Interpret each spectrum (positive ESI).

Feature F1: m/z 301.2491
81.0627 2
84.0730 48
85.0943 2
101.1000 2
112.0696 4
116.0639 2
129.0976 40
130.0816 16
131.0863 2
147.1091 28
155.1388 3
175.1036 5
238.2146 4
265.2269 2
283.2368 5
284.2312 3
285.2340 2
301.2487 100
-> C16H33N2O3+; most likely C16H32N2O3 as [M+H]+. No structure assigned. Much of the strong signal is not assigned to this ion. Eluted at 177 s.

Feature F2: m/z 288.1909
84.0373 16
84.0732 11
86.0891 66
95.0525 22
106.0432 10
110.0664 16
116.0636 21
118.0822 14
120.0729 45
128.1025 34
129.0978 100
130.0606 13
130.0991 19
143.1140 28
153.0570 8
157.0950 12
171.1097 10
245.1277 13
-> Composition C13H26N3O4+; not identified further. This scan alone may not settle the call. Much of the strong signal is not assigned to this ion. Eluted at 122 s.

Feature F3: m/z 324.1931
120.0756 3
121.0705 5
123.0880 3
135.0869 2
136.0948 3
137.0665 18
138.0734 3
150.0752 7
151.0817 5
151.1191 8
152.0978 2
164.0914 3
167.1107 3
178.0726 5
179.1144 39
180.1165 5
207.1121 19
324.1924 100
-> Ion formula probably C16H26N3O4+. This scan alone may not settle the call. Eluted at 178 s.
Assigned peaks: 120.0756: C3H10N3O2+; 150.0752: C5H12NO4+; 164.0914: C6H14NO4+; 178.0726: C9H10N2O2+•; 207.1121: C11H15N2O2+; 324.1924: C16H26N3O4+ precursor

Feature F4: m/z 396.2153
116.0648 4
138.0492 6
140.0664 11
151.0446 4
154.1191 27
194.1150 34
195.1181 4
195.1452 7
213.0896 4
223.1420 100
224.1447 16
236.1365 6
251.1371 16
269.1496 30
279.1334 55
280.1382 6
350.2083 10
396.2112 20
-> C19H30N3O6+; most likely C19H29N3O6 as [M+H]+. No structure assigned. Class: Carboxylic acids and derivatives. Eluted at 180 s.
Assigned peaks: 213.0896: C14H13O2+; 223.1420: C12H19N2O2+; 251.1371: C13H19N2O3+; 269.1496: C13H21N2O4+; 279.1334: C14H19N2O4+; 350.2083: C18H28N3O4+ (CH2O2 lost); 396.2112: C19H30N3O6+ precursor

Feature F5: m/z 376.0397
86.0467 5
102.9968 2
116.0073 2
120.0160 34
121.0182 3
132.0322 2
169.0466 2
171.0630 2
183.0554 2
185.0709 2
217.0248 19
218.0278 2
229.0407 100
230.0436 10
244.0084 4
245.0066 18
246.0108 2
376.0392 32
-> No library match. Ranked ion formulas (unconfirmed): C16H11FN3O5S+, score 0.46. Eluted at 155 s.

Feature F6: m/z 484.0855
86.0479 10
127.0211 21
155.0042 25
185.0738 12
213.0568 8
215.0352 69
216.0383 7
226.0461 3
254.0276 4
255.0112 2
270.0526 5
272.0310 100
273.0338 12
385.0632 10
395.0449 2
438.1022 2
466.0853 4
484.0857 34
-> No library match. Formula: undetermined. Eluted at 147 s.

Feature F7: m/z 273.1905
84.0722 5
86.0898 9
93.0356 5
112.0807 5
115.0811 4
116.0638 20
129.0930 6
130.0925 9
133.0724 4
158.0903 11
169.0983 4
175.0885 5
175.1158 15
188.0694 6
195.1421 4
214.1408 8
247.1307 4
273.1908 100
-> Composition C12H25N4O3+; not identified further. This scan alone may not settle the call. Eluted at 122 s.

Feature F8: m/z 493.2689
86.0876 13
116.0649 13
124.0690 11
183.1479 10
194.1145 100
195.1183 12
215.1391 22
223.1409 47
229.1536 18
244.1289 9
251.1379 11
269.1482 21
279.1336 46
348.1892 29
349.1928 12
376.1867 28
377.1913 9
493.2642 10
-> C24H37N4O7+; most likely C24H36N4O7 as [M+H]+. No structure assigned. Eluted at 185 s.
Assigned peaks: 183.1479: C10H19N2O+; 215.1391: C10H19N2O3+; 229.1536: C11H21N2O3+; 244.1289: C10H18N3O4+; 251.1379: C13H19N2O3+; 269.1482: C13H21N2O4+; 279.1336: C14H19N2O4+; 348.1892: C18H26N3O4+; 376.1867: C19H26N3O5+; 493.2642: C24H37N4O7+ precursor

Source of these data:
Source given for the study: Homo sapiens
Mass spectrometer: maXis
Strain: Bacillus smithii 7 3 47FAA
Setting: aerobic
Extract: SPE, 100% methanol elution
Method: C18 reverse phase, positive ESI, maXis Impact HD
Material: culture supernatant
Medium: tryptic soy broth
Project: HMP cultures full set
Keywords: bacteria, cultures, gut
MassIVE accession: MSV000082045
